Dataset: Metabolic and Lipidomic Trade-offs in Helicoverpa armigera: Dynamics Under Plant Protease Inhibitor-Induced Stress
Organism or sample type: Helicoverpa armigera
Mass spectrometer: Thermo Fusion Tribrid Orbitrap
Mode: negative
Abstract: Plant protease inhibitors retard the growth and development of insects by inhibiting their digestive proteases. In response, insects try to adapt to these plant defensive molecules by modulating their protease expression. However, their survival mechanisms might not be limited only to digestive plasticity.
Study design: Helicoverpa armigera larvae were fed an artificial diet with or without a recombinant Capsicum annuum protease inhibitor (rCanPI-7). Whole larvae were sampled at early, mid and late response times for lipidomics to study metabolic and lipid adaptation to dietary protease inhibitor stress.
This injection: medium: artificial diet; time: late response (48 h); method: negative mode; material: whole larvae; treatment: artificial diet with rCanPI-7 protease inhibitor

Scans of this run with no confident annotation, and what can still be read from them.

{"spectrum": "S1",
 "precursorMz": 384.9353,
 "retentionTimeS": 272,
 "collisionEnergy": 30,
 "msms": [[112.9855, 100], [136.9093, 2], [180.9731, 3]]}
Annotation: Reads as salt cluster ion (C6O6F9Na2-). (p = 0.96)

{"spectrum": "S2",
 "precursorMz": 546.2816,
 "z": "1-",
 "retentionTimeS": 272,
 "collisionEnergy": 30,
 "msms": [[92.0491, 3], [196.0383, 4], [240.8989, 3], [281.2488, 100, "C18H33O2-"], [406.8437, 4], [460.2532, 3], [478.2944, 9], [514.8989, 4]]}
Annotation: Likely the lipid LPE 18:1 (C23H46NO7P, [M-H+HCOONa]-). Another ion of the same compound would help confirm this. (p = 0.71)

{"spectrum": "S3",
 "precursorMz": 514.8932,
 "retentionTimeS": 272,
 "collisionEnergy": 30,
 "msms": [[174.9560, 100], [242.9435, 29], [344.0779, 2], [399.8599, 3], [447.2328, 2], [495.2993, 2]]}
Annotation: Reads as inorganic or metal-containing ion. (p = 0.65)

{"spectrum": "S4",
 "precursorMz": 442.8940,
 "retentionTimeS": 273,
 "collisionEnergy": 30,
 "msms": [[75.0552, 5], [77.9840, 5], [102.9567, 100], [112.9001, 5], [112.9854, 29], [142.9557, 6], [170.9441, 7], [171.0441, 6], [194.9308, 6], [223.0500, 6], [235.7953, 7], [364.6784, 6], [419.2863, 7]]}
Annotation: Reads as inorganic or metal-containing ion. (p = 0.80)

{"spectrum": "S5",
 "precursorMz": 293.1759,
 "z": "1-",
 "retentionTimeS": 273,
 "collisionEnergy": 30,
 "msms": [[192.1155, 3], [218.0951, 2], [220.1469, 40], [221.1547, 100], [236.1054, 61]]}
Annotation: Formula candidates: C17H25O4- (96% of fragment height). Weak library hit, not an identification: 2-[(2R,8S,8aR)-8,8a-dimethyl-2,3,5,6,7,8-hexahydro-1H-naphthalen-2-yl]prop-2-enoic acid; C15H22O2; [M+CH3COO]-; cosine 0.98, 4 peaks.

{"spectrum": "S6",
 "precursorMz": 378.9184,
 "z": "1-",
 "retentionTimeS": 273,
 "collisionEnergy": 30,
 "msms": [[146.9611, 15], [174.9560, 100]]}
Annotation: Reads as inorganic or metal-containing ion. (p = 0.65)

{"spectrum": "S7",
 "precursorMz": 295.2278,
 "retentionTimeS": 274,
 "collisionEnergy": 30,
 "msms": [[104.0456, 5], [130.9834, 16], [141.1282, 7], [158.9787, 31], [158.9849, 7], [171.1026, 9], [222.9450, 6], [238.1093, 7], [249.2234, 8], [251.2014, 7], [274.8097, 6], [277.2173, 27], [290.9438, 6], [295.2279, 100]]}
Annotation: Ion formula C18H31O3-; adduct and structure open. This scan alone may not settle the call.

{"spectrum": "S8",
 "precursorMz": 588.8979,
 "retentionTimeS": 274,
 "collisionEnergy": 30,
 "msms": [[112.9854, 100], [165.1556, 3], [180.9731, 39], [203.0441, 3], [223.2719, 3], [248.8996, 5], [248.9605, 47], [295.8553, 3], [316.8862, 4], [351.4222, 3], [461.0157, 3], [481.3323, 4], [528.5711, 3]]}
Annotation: Reads as inorganic or metal-containing ion. (p = 0.80)

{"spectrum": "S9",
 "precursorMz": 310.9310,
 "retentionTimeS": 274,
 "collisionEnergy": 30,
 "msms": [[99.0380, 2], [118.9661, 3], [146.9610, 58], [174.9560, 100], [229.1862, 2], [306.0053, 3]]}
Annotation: Reads as inorganic or metal-containing ion. (p = 0.80) The spectrum may be mixed.

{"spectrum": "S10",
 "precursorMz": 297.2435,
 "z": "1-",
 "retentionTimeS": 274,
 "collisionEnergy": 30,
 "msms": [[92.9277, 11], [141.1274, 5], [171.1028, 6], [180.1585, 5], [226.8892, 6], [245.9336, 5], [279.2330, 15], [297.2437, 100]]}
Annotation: Ion formula C18H33O3-; adduct and structure open.

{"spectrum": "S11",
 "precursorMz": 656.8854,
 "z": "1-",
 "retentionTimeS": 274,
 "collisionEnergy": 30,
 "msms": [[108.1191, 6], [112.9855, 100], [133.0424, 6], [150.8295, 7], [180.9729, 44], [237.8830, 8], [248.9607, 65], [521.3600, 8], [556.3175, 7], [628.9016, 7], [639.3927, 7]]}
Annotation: Reads as inorganic or metal-containing ion. (p = 0.80)

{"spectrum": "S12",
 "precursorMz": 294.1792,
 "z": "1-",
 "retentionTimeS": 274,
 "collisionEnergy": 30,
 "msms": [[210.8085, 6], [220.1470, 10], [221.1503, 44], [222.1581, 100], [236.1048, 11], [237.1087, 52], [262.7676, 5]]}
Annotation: Ion formula C17H25O4-; adduct and structure open. What was isolated is the M+1 isotope of that ion.

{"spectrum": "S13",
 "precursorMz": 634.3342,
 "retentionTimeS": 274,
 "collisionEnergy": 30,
 "msms": [[112.9855, 100, "C2H2NaO4-"], [120.0673, 15, "C4H10NO3-"], [138.9670, 17], [271.2374, 18]]}
Annotation: Best ion formula, uncertain: C28H54NNaO11P-. Another ion of the same compound would help confirm this. (p = 0.77)

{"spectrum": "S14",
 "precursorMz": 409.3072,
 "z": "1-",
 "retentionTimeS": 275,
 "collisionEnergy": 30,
 "msms": [[80.9472, 7], [127.0513, 85, "C5H7N2O2-"], [128.0349, 16, "C5H6NO3-"], [145.0617, 100, "C5H9N2O3-"], [179.9046, 7], [191.8861, 8], [278.7318, 7], [280.2643, 19, "C18H34NO-"], [347.3072, 97, "C22H39N2O-"], [355.8479, 8], [365.3181, 11, "C22H41N2O2-"], [406.1671, 8], [409.3072, 67, "C23H41N2O4- precursor"]]}
Annotation: Tentatively the lipid FA 18:1 amide of glutamine (C23H42N2O4, [M-H]-). (p = 0.60)

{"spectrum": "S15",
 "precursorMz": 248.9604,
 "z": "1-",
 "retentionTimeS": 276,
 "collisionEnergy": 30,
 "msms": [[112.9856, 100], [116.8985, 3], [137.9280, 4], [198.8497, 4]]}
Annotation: Reads as inorganic or metal-containing ion. (p = 0.65)

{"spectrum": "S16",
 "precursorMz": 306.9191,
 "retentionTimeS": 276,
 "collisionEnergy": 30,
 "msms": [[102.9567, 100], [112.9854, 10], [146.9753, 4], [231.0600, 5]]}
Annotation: Reads as salt cluster ion (C4H4O8ClNa4-). (p = 0.97)

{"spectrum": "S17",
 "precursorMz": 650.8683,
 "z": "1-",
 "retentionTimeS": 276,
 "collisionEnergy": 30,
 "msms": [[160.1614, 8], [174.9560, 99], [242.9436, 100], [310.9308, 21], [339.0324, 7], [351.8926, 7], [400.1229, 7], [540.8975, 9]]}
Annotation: Reads as inorganic or metal-containing ion. This scan alone may not settle the call. (p = 0.78)

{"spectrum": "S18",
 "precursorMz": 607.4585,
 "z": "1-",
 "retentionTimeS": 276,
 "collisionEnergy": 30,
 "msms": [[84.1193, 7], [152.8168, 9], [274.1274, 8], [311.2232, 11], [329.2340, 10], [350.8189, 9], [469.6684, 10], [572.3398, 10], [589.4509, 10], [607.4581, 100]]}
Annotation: Best ion formula, uncertain: C36H63O7-.

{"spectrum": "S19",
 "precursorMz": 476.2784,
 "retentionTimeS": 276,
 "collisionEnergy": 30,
 "msms": [[183.8105, 5], [222.1001, 5], [279.2330, 100, "C18H31O2-"], [314.2669, 5], [393.3040, 5]]}
Annotation: Likely the lipid LPE 18:2 (C23H44NO7P, [M-H]-). (p = 0.81)

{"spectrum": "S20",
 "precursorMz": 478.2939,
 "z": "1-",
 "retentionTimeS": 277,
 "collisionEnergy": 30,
 "msms": [[196.0379, 5, "C5H11NO5P-"], [281.2487, 100, "C18H33O2-"]]}
Annotation: Tentatively the lipid LPE 18:1 (C23H46NO7P, [M-H]-). (p = 0.56)

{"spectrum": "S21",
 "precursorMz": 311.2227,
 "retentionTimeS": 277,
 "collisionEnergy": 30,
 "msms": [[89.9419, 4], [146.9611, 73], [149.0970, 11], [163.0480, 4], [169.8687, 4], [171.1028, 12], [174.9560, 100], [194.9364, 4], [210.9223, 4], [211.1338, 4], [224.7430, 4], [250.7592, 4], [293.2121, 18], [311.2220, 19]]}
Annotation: Best ion formula, uncertain: C18H31O4-. Some main peaks are unassigned, so the spectrum may be mixed. The spectrum may be mixed.

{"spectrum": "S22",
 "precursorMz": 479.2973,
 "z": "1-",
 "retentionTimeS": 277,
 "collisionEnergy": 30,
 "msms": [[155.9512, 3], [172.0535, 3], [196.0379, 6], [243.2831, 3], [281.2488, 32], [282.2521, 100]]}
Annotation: Ion formula C23H45NO7P-; adduct and structure open. What was isolated is the M+1 isotope of that ion.

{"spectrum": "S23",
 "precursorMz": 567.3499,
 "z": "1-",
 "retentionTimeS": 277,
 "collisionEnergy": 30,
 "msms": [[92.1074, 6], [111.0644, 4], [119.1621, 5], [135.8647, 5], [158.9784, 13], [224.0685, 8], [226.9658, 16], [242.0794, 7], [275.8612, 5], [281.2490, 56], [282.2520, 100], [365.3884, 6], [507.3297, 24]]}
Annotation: Ion formula C27H53NO9P-; adduct and structure open. What was isolated is the M+1 isotope of that ion.

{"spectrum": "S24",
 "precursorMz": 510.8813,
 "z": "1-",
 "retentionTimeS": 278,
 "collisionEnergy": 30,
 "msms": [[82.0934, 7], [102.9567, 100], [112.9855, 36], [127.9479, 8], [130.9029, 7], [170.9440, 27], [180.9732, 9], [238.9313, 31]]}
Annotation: Reads as inorganic or metal-containing ion. (p = 0.80)

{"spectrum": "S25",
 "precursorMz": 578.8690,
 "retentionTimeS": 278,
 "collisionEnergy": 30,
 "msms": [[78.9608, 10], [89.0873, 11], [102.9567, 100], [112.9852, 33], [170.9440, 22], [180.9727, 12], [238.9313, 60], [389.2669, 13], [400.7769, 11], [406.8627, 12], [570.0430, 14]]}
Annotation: Reads as inorganic or metal-containing ion. (p = 0.80)

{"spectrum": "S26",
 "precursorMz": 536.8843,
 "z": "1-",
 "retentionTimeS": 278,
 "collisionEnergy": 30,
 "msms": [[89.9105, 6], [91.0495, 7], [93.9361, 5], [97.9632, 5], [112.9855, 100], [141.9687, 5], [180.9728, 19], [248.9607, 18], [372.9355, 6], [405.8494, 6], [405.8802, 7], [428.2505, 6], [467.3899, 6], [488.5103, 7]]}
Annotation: Reads as inorganic or metal-containing ion. (p = 0.80)

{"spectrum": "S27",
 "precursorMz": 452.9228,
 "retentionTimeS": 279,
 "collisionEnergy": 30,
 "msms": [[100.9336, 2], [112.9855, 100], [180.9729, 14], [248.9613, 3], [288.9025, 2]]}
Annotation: Reads as inorganic or metal-containing ion. (p = 0.80)

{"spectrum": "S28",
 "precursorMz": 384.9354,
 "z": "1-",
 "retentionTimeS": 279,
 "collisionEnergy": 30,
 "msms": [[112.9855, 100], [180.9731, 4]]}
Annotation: Reads as salt cluster ion (C6O6F9Na2-). (p = 0.96)

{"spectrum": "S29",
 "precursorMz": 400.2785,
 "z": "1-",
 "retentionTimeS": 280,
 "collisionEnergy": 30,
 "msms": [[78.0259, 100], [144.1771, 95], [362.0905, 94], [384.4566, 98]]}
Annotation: Best ion formula, uncertain: C22H39O6-. What was isolated is the M+1 isotope of that ion.
